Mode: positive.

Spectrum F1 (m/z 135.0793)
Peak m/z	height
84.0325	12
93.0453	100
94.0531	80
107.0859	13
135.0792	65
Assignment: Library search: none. No formula scored well. By mass alone: 107.0859 C8H11+, 93.0453 C5H5N2+. RT 1 s.

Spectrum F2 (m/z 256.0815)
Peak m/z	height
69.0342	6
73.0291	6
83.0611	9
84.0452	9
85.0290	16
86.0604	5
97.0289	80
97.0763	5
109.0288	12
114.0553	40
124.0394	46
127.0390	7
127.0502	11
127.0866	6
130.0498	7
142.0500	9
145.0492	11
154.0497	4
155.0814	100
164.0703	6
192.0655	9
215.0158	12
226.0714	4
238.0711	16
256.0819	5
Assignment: Ion formula C11H14NO6+; adduct and structure open. A better scan would help confirm this. RT 19 s.

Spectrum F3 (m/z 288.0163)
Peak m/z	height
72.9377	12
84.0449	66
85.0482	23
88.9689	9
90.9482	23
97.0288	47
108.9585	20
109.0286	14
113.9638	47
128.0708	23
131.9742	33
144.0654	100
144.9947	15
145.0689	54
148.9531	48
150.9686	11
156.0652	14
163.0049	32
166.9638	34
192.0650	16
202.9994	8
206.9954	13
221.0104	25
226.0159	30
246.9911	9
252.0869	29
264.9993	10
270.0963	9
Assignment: Probably not a sample metabolite as such: iron adduct ion, FeC9H14NO6+. RT 31 s.

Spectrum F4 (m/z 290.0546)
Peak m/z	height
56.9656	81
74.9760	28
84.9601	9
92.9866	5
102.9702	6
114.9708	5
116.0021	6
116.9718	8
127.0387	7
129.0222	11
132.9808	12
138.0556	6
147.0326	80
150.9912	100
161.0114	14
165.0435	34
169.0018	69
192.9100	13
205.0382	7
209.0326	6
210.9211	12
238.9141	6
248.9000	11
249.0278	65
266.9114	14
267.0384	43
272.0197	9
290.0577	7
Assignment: Probably not a sample metabolite as such: calcium adduct ion, CaC9H16NO7+. RT 32 s.

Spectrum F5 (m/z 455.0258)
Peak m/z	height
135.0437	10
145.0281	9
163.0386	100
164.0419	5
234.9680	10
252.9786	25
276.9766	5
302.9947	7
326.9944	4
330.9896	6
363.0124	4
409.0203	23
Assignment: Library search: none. Candidate ion formulas, none certain: C15H17Cl2N2O10+ (93% of fragment height). Losses from the precursor: CH2O2 to 409.0203. RT 42 s.

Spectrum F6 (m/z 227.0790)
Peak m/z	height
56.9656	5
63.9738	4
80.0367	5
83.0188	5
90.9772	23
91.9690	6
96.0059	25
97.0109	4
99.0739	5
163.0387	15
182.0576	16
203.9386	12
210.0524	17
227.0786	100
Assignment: Fragment formulas: 210.0524 C11H9NNaO2+, 182.0576 C10H9NNaO+, 96.0059 C2H3NNaO2+. Ion C11H12N2NaO2+, likely [M+Na]+ of C11H12N2O2; structure open. RT 46 s.
Possible structures for C11H12N2O2 [M+Na]+ (probability): Tryptophan, NC(Cc1c[nH]c2ccccc12)C(=O)O 0.34; not listed 0.66

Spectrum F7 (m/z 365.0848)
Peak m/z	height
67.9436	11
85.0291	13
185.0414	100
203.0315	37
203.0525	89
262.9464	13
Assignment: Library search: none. No formula scored well. Losses from the precursor: C6H10O5 to 203.0315. By mass alone: 85.0291 C4H5O2+. RT 47 s.

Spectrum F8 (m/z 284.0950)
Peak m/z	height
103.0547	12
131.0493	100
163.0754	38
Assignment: Fragment formulas: 163.0754 C10H11O2+, 131.0493 C9H7O+, 103.0547 C8H7+. Ion formula C13H18NO4S+; adduct and structure open. RT 63 s.

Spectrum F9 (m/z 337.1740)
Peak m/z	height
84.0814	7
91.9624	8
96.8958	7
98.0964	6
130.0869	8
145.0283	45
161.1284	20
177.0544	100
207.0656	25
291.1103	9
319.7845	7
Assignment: Main product ions: 207.0656 C11H11O4+, 177.0544 C10H9O3+, 145.0283 C9H5O2+. Ion C17H25N2O5+, likely [M+H]+ of C17H24N2O5; structure open. RT 67 s.
Possible structures for C17H24N2O5 [M+H]+ (probability): CNC(CCCCNC(=O)C=Cc1ccc(O)c(OC)c1)C(=O)O (in silico) 0.09; CNCCCCC(NC(=O)C=Cc1ccc(O)c(OC)c1)C(=O)O (in silico) 0.06; not listed 0.85

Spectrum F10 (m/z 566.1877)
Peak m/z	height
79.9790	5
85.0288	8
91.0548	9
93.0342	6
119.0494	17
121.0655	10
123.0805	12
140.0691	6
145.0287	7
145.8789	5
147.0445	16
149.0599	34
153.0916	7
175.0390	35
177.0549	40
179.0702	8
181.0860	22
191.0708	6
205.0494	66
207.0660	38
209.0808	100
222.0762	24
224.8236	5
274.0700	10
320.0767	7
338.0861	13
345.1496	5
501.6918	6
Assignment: Peaks explained: 209.0808 C11H13O4+, 207.0660 C11H11O4+, 205.0494 C11H9O4+, 177.0549 C10H9O3+. Ion formula probably C26H32NO13+. RT 85 s.

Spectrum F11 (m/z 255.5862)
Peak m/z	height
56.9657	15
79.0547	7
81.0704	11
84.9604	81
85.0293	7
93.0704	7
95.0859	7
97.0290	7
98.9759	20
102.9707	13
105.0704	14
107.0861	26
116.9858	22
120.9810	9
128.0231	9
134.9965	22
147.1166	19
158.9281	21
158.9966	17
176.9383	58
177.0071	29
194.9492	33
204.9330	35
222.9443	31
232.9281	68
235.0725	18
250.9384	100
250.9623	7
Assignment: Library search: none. No formula scored well. RT 107 s.

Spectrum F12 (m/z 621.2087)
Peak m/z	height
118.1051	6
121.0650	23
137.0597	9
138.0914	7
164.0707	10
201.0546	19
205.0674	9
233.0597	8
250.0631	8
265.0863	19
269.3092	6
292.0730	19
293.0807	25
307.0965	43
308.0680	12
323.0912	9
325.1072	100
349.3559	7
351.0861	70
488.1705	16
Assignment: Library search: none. Candidate ion formulas, none certain: C32H33N2O11+ (87% of fragment height). By mass alone: 121.0650 C8H9O+. RT 127 s.

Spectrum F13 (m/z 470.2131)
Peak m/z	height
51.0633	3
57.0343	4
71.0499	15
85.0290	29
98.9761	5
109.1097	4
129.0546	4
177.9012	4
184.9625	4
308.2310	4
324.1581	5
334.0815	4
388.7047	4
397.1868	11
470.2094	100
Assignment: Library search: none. No formula scored well. By mass alone: 85.0290 C4H5O2+, 71.0499 C4H7O+, 57.0343 C3H5O+. RT 127 s.

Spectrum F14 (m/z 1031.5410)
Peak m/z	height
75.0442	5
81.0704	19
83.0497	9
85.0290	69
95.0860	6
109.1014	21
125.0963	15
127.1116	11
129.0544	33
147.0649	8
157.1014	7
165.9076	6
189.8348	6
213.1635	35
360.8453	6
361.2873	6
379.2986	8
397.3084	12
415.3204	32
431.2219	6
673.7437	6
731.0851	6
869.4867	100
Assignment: Peaks explained: 415.3204 C27H43O3+, 213.1635 C16H21+, 129.0544 C6H9O3+, 109.1014 C8H13+, 85.0290 C4H5O2+, 81.0704 C6H9+. Ion formula C51H83O21+; adduct and structure open. RT 151 s.

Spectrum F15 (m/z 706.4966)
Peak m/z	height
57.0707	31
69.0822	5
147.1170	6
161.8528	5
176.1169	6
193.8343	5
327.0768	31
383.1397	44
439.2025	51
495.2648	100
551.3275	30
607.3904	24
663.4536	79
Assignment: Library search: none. No formula scored well. By mass alone: 147.1170 C11H15+, 57.0707 C4H9+. RT 481 s.

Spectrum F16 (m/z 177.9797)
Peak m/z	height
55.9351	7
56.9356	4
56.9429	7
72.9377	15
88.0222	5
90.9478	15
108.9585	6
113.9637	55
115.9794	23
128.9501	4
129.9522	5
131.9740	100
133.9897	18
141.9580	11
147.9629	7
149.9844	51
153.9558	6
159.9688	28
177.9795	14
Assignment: Likely inorganic or metal-containing ion. RT 520 s.

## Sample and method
Source: Solanum tuberosum
Acquired on: Orbitrap
Study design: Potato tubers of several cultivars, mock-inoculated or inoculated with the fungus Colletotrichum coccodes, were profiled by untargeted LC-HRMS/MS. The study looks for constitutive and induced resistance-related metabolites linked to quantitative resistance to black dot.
Extract: methanol with 1% acetic acid
Material: tuber skin (periderm)
